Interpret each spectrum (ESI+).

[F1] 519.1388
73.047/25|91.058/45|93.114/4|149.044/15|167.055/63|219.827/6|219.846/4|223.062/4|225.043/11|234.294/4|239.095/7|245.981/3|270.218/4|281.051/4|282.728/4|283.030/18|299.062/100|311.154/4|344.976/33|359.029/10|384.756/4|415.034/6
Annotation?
Likely siloxane background ion. Observed at 134 s.

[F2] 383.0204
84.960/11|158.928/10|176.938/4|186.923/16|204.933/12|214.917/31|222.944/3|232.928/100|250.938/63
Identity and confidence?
Likely inorganic or metal-containing ion. Observed at 59 s.

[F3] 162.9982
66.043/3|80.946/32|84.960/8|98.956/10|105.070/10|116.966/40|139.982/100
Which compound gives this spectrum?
Likely inorganic or metal-containing ion. Observed at 160 s.

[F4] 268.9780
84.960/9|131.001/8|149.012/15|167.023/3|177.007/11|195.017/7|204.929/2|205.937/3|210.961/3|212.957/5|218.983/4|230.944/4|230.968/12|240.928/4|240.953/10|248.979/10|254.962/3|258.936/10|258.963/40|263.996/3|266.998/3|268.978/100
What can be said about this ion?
Likely inorganic or metal-containing ion. Observed at 50 s.

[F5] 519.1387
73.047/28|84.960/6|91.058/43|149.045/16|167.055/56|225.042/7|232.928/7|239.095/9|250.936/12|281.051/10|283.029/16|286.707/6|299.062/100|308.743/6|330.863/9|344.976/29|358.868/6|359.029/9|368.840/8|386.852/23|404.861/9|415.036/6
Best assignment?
Likely siloxane background ion. Observed at 104 s.

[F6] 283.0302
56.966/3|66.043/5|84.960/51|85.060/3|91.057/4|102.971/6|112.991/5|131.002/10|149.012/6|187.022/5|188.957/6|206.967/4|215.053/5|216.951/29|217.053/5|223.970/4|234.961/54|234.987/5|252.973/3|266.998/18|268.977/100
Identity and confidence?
Likely inorganic or metal-containing ion. Observed at 132 s.

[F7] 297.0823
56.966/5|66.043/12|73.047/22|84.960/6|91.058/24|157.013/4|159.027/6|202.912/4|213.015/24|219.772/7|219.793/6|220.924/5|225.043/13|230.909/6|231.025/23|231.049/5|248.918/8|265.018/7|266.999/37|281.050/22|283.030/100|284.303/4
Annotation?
Likely iron adduct ion: FeC10H25O4S+. Observed at 132 s.

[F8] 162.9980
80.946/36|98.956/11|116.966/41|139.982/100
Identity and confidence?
Likely inorganic or metal-containing ion. Observed at 44 s.

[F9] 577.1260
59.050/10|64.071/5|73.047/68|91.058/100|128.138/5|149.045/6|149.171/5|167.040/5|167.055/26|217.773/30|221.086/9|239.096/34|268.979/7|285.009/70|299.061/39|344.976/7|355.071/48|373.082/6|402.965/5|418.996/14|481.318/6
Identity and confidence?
Likely siloxane background ion. Observed at 48 s.

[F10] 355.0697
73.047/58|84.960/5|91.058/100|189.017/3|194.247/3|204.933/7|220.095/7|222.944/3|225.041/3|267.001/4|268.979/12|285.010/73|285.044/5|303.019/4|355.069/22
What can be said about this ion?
Likely siloxane background ion. Observed at 125 s.

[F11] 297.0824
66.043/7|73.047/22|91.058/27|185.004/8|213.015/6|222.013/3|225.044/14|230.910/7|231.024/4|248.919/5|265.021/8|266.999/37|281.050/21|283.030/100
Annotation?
Likely iron adduct ion: FeC10H25O4S+. Observed at 171 s.

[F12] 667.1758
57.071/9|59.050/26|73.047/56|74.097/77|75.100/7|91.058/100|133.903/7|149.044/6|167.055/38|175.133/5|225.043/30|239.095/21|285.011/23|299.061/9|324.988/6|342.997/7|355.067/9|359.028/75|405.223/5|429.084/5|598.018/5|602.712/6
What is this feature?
Likely siloxane background ion. Observed at 47 s.

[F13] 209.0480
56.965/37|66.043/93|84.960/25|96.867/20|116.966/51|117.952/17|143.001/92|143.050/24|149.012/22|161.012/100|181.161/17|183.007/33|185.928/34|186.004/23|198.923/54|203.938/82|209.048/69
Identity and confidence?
Likely inorganic or metal-containing ion. A better scan would help confirm this. Observed at 146 s.

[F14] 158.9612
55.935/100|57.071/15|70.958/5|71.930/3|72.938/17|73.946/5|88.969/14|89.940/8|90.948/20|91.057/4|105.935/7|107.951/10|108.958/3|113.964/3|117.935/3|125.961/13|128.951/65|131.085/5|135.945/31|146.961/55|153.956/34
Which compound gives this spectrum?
Likely inorganic or metal-containing ion. Observed at 44 s.

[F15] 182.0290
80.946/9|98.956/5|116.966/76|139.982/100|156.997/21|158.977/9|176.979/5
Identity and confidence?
Likely inorganic or metal-containing ion. Observed at 46 s.

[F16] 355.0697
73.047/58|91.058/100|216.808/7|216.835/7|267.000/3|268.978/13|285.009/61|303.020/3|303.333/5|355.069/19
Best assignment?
Likely siloxane background ion. Observed at 154 s.

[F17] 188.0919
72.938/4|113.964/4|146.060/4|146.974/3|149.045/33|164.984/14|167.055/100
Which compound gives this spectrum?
Likely siloxane background ion. Observed at 49 s.

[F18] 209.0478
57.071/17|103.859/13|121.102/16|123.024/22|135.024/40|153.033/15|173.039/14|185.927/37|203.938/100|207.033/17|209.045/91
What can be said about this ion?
Likely inorganic or metal-containing ion. A better scan would help confirm this. Observed at 46 s.

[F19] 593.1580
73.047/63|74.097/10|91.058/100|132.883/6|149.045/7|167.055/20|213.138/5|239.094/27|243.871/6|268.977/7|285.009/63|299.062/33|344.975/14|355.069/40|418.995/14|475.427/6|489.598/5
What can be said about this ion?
Likely siloxane background ion. Observed at 160 s.

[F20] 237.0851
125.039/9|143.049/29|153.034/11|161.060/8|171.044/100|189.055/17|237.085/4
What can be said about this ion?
Likely calcium adduct ion: CaC11H19NS+. Observed at 76 s.

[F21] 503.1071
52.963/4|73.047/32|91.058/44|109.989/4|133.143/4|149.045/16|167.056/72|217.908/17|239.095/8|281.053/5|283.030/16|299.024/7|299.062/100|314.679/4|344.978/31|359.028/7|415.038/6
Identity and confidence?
Likely siloxane background ion. Observed at 43 s.

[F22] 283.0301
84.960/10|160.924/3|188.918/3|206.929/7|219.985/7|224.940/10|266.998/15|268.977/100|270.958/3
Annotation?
Likely inorganic or metal-containing ion. Observed at 52 s.

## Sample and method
Organism or sample type: Rivularia sp.
Instrument: Q Exactive HF
Material: cyanobacterial biofilm crude extract
Data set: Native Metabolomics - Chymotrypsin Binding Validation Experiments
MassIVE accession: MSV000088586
